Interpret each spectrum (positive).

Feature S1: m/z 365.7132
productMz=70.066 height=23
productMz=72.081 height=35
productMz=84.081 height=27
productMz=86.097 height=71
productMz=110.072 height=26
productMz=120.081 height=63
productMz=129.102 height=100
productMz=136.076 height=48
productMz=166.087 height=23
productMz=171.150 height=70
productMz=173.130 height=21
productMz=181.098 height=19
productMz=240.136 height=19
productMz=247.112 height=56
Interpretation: Low-mass fragments fit 86.097 C5H12N+, 84.081 C5H10N+, 72.081 C4H10N+, 70.066 C4H8N+. Possible markers: 86.097 (leucine or isoleucine immonium), 84.081 (lysine or pipecolate immonium), 70.066 (proline immonium). Elutes at 190 s.

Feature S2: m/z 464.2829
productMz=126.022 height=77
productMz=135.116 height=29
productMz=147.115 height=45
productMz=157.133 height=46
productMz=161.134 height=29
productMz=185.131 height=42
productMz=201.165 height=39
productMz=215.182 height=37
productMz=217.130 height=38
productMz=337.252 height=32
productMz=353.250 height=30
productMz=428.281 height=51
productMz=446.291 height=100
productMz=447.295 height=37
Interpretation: The ion is C26H42NO4S+. Elutes at 252 s.

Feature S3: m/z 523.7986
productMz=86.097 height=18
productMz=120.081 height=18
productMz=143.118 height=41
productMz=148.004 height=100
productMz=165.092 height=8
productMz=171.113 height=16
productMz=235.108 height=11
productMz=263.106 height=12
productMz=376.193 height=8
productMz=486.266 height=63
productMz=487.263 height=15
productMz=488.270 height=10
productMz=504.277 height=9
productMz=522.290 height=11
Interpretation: Low-mass fragments fit 143.118 C7H15N2O+, 86.097 C5H12N+. Possible markers: 86.097 (leucine or isoleucine immonium). Elutes at 290 s.

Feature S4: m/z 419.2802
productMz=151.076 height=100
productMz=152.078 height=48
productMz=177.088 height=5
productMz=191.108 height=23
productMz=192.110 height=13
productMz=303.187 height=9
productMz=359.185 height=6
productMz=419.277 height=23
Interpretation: Tentative composition C25H39O5+. Elutes at 433 s.
Fragment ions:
  151.076: C9H11O2+
  419.277: C25H39O5+ precursor

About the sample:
Sample origin: Mus musculus
Instrument: impact
Preparation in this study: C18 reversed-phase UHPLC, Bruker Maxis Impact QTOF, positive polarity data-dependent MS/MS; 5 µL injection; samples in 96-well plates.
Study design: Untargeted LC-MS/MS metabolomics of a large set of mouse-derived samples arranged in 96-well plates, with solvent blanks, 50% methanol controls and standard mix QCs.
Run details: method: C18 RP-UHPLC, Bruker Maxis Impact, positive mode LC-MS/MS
Tags: GNPS, Metabolomics, mus musculus
Repository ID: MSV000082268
